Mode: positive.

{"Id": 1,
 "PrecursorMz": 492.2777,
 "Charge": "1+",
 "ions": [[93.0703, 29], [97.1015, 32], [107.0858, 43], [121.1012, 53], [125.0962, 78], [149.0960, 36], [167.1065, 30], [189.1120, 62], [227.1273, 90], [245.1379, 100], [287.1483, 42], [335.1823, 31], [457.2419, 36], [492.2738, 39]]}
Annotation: Neutral losses: H2O + NH3 to 457.2419. By mass alone: 121.1012 C9H13+, 107.0858 C8H11+, 97.1015 C7H13+, 93.0703 C7H9+. Formula candidates: C23H42NO10+ (95% of fragment height). Elutes at 4.1 min.

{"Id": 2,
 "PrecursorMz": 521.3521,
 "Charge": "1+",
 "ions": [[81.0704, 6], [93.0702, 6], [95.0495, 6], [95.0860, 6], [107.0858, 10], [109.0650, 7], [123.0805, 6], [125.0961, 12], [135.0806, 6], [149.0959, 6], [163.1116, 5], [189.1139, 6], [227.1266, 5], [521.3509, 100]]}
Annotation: By mass alone: 109.0650 C7H9O+, 107.0858 C8H11+, 95.0860 C7H11+, 95.0495 C6H7O+, 93.0702 C7H9+, 81.0704 C6H9+. Elutes at 4.1 min.

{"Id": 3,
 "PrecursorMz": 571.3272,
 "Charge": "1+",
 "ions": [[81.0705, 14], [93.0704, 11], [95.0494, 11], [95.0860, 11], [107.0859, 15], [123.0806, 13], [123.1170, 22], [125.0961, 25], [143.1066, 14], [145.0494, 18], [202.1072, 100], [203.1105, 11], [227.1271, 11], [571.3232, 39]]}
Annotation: By mass alone: 123.1170 C9H15+, 107.0859 C8H11+, 95.0860 C7H11+, 95.0494 C6H7O+, 93.0704 C7H9+, 81.0705 C6H9+. Elutes at 4.1 min.

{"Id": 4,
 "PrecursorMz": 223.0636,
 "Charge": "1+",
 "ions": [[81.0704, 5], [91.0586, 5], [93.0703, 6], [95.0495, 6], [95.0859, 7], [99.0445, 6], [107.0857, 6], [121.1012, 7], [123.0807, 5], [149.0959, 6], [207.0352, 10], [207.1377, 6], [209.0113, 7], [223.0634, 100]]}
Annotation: By mass alone: 107.0857 C8H11+, 99.0445 C5H7O2+, 95.0859 C7H11+, 95.0495 C6H7O+, 93.0703 C7H9+, 81.0704 C6H9+. Elutes at 4.1 min.

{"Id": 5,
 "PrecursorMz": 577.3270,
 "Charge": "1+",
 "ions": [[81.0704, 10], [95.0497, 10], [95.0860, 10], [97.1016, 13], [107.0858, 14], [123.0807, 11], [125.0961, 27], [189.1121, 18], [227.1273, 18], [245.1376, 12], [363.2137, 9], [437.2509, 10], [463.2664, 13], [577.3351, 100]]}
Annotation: By mass alone: 107.0858 C8H11+, 97.1016 C7H13+, 95.0860 C7H11+, 95.0497 C6H7O+, 81.0704 C6H9+. Formula candidates: C30H51NaO7P+ (100% of fragment height). Elutes at 4.1 min.

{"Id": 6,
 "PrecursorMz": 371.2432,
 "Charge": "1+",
 "ions": [[79.0548, 20, "C6H7+"], [81.0704, 24, "C6H9+"], [83.0861, 24, "C6H11+"], [95.0859, 19, "C7H11+"], [97.1016, 44, "C7H13+"], [107.0858, 27, "C8H11+"], [109.1015, 100, "C8H13+"], [119.0857, 13, "C9H11+"], [125.0962, 52, "C8H13O+"], [155.1065, 17, "C9H15O2+"], [173.1172, 34, "C9H17O3+"], [199.1326, 23, "C11H19O3+"], [229.1431, 27, "C12H21O4+"], [371.2419, 84, "C20H35O6+ precursor"]]}
Annotation: Best ion formula, uncertain: C20H35O6+. This scan alone may not settle the call. Confidence 0.72. Elutes at 4.1 min.

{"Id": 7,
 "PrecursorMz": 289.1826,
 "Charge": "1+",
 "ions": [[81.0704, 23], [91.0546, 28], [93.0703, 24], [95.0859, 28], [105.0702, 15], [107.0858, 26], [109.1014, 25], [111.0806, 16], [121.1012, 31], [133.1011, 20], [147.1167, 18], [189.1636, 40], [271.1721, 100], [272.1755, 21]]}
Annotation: Neutral losses: H2O to 271.1721. Formula candidates: C15H29O3S+ (92% of fragment height). Under C15H29O3S+: fragments: 271.1721 C15H27O2S+, 189.1636 C14H21+, 147.1167 C11H15+, 133.1011 C10H13+, 121.1012 C9H13+, 111.0806 C7H11O+, 109.1014 C8H13+, 107.0858 C8H11+, 105.0702 C8H9+, 95.0859 C7H11+, 93.0703 C7H9+, 91.0546 C7H7+, 81.0704 C6H9+. Elutes at 4.2 min.

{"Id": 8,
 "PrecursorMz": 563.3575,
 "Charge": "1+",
 "ions": [[81.0704, 6, "C6H9+"], [95.0496, 5, "C6H7O+"], [95.0859, 9, "C7H11+"], [97.1015, 8, "C7H13+"], [107.0858, 9, "C8H11+"], [109.0651, 6, "C7H9O+"], [123.0806, 9], [125.0962, 18, "C8H13O+"], [151.0753, 6, "C9H11O2+"], [189.1130, 6, "C9H17O4+"], [227.1272, 7, "C12H19O4+"], [245.1368, 6, "C10H22NaO5+"], [447.2743, 6, "C24H40NaO6+"], [563.3596, 100, "C30H52NaO8+ precursor"]]}
Annotation: Best ion formula, uncertain: C30H52NaO8+. This ion alone may not settle the call. Confidence 0.69. Elutes at 4.2 min.

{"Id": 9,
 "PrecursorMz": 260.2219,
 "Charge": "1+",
 "ions": [[88.0762, 51, "C4H10NO+"], [106.0865, 100, "C4H12NO2+ (*N(CCO)CCO)"], [107.0898, 5], [199.1691, 24, "C12H23O2+ loss of C2H7NO"], [200.1724, 4], [242.2111, 4], [260.2216, 18, "C14H30NO3+ precursor"]]}
Annotation: [M+H]+ of C14H29NO3, probably N,N-bis(2-hydroxyethyl)decanamide, CCCCCCCCCC(=O)N(CCO)CCO. Likely class: Fatty Acyls. Confidence 0.77. Elutes at 4.2 min.
Chance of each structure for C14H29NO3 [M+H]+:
- N,N-bis(2-hydroxyethyl)decanamide, CCCCCCCCCC(=O)N(CCO)CCO 0.77
- not listed 0.23

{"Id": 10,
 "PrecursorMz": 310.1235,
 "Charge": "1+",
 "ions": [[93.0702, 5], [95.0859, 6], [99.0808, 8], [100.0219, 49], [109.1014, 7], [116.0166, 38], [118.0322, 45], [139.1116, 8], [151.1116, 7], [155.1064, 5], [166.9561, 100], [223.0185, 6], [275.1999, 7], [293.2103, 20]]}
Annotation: By mass alone: 109.1014 C8H13+, 99.0808 C6H11O+, 95.0859 C7H11+. Elutes at 4.2 min.

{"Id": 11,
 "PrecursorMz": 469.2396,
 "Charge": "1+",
 "ions": [[81.0704, 19, "C6H9+"], [83.0861, 24, "C6H11+"], [93.0703, 16, "C7H9+"], [97.1016, 60, "C7H13+"], [107.0858, 30, "C8H11+"], [125.0962, 78, "C8H13O+"], [133.1011, 36, "C10H13+"], [151.1117, 16, "C10H15O+"], [161.0960, 23, "C11H13O+"], [189.0941, 14], [189.1147, 48], [225.1113, 18, "C12H17O4+"], [227.1272, 37, "C12H19O4+"], [469.2404, 100, "C22H38NaO9+ precursor"]]}
Annotation: Ion C22H38NaO9+, likely [M+Na]+ of C22H38O9; structure open. This scan alone may not settle the call. Confidence 0.81. Elutes at 4.2 min.

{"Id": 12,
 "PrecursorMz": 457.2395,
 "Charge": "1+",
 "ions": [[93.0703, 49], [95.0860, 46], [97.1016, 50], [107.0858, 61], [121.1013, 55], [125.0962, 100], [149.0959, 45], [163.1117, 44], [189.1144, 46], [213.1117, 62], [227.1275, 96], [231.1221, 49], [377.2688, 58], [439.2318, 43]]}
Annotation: Formula candidates: C18H37N2O11+ (81% of fragment height). The first would be C18H36N2O11 as [M+H]+. Under C18H37N2O11+: main product ions: 231.1221 C11H19O5+, 227.1275 C12H19O4+, 213.1117 C11H17O4+, 163.1117 C11H15O+, 149.0959 C10H13O+, 125.0962 C8H13O+, 121.1013 C9H13+, 107.0858 C8H11+, 97.1016 C7H13+, 95.0860 C7H11+, 93.0703 C7H9+. Elutes at 4.2 min.

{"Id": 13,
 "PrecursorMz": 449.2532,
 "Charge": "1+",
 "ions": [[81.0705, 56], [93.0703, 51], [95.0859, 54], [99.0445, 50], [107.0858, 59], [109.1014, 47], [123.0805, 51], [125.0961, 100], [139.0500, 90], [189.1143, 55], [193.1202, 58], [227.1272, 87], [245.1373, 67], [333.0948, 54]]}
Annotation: By mass alone: 139.0500 C6H7N2O2+, 109.1014 C8H13+, 107.0858 C8H11+, 99.0445 C5H7O2+, 95.0859 C7H11+, 93.0703 C7H9+, 81.0705 C6H9+. Elutes at 4.2 min.

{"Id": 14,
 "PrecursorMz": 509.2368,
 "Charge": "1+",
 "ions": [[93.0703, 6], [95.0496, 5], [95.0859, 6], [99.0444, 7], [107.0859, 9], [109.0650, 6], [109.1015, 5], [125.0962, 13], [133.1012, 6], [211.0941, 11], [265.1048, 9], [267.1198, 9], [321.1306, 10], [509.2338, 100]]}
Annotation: By mass alone: 133.1012 C10H13+, 109.1015 C8H13+, 109.0650 C7H9O+, 107.0859 C8H11+, 99.0444 C5H7O2+, 95.0859 C7H11+, 95.0496 C6H7O+, 93.0703 C7H9+. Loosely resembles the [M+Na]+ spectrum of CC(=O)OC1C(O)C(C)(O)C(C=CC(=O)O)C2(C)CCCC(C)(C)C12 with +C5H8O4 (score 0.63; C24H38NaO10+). Elutes at 4.2 min.

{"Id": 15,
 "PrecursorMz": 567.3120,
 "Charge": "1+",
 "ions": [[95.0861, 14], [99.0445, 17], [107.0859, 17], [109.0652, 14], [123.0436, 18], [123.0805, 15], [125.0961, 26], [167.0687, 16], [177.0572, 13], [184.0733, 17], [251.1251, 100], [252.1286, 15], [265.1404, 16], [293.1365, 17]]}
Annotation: By mass alone: 109.0652 C7H9O+, 107.0859 C8H11+, 99.0445 C5H7O2+, 95.0861 C7H11+. Elutes at 4.2 min.

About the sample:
Listed for the study as a whole: Homo sapiens, environmental samples
Mass spectrometer: Orbitrap (Q-Exactive)
Preparation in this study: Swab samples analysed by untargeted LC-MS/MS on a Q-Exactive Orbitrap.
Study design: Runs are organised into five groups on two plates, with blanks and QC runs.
Material: swab
